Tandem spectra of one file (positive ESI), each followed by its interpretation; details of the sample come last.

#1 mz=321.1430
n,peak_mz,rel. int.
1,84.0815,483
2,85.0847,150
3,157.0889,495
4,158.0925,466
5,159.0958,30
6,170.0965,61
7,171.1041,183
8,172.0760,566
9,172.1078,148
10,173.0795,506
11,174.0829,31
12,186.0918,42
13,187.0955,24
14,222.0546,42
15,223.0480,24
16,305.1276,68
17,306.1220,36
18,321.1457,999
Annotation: Fragments with one fitting formula: 172.0760 C11H10NO+, 84.0815 C5H10N+. Observed at 1702 s.

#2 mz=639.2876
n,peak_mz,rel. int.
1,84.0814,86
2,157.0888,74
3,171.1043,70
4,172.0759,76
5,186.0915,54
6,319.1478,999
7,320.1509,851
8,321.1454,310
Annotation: Fragments with one fitting formula: 172.0759 C11H10NO+, 84.0814 C5H10N+. Observed at 1708 s.

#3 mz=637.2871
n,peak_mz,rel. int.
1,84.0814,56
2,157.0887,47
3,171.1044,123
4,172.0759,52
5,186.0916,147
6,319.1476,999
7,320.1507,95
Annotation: Tentative composition C34H45N4O4S2+. Observed at 1713 s.

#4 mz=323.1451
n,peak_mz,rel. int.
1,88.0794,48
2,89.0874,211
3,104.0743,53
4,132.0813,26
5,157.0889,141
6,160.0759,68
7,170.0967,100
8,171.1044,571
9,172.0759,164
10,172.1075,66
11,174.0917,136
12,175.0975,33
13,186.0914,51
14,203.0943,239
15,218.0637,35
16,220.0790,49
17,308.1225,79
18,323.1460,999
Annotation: No annotation. Observed at 1739 s.

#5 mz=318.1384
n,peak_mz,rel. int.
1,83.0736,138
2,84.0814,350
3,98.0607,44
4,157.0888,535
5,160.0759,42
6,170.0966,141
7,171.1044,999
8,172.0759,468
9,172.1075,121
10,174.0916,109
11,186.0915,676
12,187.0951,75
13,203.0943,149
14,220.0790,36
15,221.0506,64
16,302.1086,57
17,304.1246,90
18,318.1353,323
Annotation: Fragments with one fitting formula: 174.0916 C11H12NO+, 84.0814 C5H10N+. Observed at 1740 s.

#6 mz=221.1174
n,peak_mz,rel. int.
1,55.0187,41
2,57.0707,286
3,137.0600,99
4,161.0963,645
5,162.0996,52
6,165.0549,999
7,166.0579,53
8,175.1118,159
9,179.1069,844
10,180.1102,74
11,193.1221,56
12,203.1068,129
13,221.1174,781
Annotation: Mass differences fit C2H2O to 179.1069, CH2O2 to 175.1118, C4H8 to 165.0549, C2H4O2 to 161.0963. Peaks explained: 179.1069 C11H15O2+, 165.0549 C9H9O3+, 161.0963 C11H13O+. Likely formula C13H16O3 ([M+H]+, ion C13H17O3+). Observed at 1794 s.

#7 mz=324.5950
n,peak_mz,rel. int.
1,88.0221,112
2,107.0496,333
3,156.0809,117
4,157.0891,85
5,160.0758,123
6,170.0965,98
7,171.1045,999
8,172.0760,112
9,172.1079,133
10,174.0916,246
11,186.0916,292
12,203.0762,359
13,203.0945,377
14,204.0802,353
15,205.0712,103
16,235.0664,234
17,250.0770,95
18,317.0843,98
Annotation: Fragments with one fitting formula: 107.0496 C7H7O+. Observed at 1804 s.

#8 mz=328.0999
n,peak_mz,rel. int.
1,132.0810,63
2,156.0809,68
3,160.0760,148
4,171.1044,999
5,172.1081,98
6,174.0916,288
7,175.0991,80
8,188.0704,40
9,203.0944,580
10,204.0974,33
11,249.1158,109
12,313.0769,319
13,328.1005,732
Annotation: Fragments with one fitting formula: 160.0760 C10H10NO+, 156.0809 C11H10N+, 132.0810 C9H10N+. Observed at 1868 s.

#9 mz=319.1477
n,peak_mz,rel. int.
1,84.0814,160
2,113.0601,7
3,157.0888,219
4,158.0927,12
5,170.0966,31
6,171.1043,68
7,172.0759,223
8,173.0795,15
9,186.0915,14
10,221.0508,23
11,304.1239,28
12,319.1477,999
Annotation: Likely N,N-dimethyl-5-piperidin-1-ylsulfonylnaphthalen-1-amine, CN(C)c1cccc2c(S(=O)(=O)N3CCCCC3)cccc12 (C17H22N2O2S, [M+H]+). Class: Naphthalenes. Observed at 1909 s.
Structure candidates for C17H22N2O2S [M+H]+, most likely first: 0.74 N,N-dimethyl-5-piperidin-1-ylsulfonylnaphthalen-1-amine, CN(C)c1cccc2c(S(=O)(=O)N3CCCCC3)cccc12; 0.26 other

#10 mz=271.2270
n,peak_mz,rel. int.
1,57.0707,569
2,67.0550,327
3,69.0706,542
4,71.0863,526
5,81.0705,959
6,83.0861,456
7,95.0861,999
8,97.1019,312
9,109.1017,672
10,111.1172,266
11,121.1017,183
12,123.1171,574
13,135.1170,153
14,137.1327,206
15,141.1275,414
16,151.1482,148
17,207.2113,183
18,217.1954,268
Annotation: Mass differences fit 3 H2O to 217.1954, CH2O2 + H2O to 207.2113. Peaks explained: 123.1171 C9H15+, 109.1017 C8H13+, 95.0861 C7H11+, 81.0705 C6H9+. Likely formula C16H30O3 ([M+H]+, ion C16H31O3+). Observed at 1919 s.

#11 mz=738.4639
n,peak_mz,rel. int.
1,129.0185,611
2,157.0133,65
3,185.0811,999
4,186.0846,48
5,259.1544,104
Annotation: Tentatively Tributyl citrate, CCCCOC(=O)CC(O)(CC(=O)OCCCC)C(=O)OCCCC (C18H32O7, [2M+NH4]+). This ion alone may not settle the call. Observed at 1933 s.

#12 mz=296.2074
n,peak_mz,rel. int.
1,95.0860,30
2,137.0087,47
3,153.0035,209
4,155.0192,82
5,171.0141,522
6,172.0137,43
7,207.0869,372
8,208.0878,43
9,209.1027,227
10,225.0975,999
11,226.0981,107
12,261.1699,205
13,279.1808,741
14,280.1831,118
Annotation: Mass differences fit NH3 to 279.1808, H2O + NH3 to 261.1699. Observed at 2062 s.

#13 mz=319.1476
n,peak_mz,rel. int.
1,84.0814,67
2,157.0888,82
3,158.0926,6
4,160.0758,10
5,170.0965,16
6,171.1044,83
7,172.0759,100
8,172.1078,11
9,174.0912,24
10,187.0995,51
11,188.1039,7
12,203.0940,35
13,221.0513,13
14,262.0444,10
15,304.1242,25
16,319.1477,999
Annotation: Likely N,N-dimethyl-5-piperidin-1-ylsulfonylnaphthalen-1-amine, CN(C)c1cccc2c(S(=O)(=O)N3CCCCC3)cccc12 (C17H22N2O2S, [M+H]+). Class: Naphthalenes. Observed at 2085 s.
Structure candidates for C17H22N2O2S [M+H]+, most likely first: 0.71 N,N-dimethyl-5-piperidin-1-ylsulfonylnaphthalen-1-amine, CN(C)c1cccc2c(S(=O)(=O)N3CCCCC3)cccc12; 0.29 other

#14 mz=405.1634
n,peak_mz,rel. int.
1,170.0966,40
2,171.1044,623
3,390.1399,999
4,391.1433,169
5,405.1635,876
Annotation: Likely formula C24H24N2O2S ([M+H]+, ion C24H25N2O2S+). Observed at 2104 s.

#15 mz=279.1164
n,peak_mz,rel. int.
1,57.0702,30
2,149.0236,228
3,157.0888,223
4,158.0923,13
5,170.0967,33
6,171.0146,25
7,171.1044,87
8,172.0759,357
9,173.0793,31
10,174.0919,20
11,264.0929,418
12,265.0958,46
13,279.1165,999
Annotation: [M+H]+ of C14H18N2O2S; a weak lead is 5-(dimethylamino)-N,N-dimethylnaphthalene-1-sulfonamide, CN(C)c1cccc2c(S(=O)(=O)N(C)C)cccc12 or something close to it. Class: Naphthalenes. Observed at 2205 s.
Structure candidates for C14H18N2O2S [M+H]+, most likely first: 0.17 5-(dimethylamino)-N,N-dimethylnaphthalene-1-sulfonamide, CN(C)c1cccc2c(S(=O)(=O)N(C)C)cccc12; 0.17 5-(dimethylamino)-N-ethylnaphthalene-1-sulfonamide, CCNS(=O)(=O)c1cccc2c(N(C)C)cccc12; 0.66 other

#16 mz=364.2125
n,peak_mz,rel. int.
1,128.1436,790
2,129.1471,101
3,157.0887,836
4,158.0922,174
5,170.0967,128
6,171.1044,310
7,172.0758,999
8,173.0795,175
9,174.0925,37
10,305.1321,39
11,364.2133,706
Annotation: Fragments with one fitting formula: 128.1436 C8H18N+. Observed at 2224 s.

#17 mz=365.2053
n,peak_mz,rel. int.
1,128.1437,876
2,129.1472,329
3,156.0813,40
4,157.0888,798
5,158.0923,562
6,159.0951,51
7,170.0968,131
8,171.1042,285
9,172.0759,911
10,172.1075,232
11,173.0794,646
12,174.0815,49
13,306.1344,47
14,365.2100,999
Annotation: Fragments with one fitting formula: 128.1437 C8H18N+. Observed at 2226 s.

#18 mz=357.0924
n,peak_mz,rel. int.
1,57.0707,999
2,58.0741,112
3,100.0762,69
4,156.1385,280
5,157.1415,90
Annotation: Fragments with one fitting formula: 156.1385 C9H18NO+, 100.0762 C5H10NO+. Observed at 2267 s.

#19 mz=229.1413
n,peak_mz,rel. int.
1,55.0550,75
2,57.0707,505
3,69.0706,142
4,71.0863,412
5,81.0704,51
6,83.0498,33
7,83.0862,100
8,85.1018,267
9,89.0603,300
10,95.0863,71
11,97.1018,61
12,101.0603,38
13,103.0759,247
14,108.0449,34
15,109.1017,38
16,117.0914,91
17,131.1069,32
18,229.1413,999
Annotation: Likely formula C10H22O4 ([M+Na]+, ion C10H22NaO4+). Observed at 2386 s.

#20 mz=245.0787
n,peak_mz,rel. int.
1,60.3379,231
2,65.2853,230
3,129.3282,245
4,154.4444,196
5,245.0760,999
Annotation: Composition C12H14NaO4+; not identified further. This ion alone may not settle the call. Observed at 2510 s.

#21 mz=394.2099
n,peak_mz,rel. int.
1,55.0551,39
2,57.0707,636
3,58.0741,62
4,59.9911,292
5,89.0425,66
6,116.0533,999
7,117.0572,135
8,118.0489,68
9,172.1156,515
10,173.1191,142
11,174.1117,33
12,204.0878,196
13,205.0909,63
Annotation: Likely formula C18H36N2OS3 ([M+H]+, ion C18H37N2OS3+). The selected precursor is its M+1 isotope peak. Observed at 2565 s.

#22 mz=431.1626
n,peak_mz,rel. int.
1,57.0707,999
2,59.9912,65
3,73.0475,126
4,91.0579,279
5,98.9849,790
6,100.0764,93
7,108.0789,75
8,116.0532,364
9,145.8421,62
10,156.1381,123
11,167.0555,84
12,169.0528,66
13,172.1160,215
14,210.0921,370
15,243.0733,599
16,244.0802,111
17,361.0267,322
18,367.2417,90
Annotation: Tentative composition C18H36KN2OS3+. This ion alone may not settle the call. Observed at 2578 s.

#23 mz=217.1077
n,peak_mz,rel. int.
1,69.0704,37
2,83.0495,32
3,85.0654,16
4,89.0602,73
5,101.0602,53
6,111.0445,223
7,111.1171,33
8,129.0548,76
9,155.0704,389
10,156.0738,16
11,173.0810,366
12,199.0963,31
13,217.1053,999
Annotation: Candidate ion formulas, none certain: C10H17O5+ (86% of fragment height). The first would be C10H16O5 as [M+H]+. If C10H17O5+: fragments: 173.0810 C8H13O4+, 155.0704 C8H11O3+, 129.0548 C6H9O3+, 111.0445 C6H7O2+. Observed at 2634 s.

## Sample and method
Source given for the study: environmental samples
Method: amino acid targeted analysis
Material: fracking fluid
Study: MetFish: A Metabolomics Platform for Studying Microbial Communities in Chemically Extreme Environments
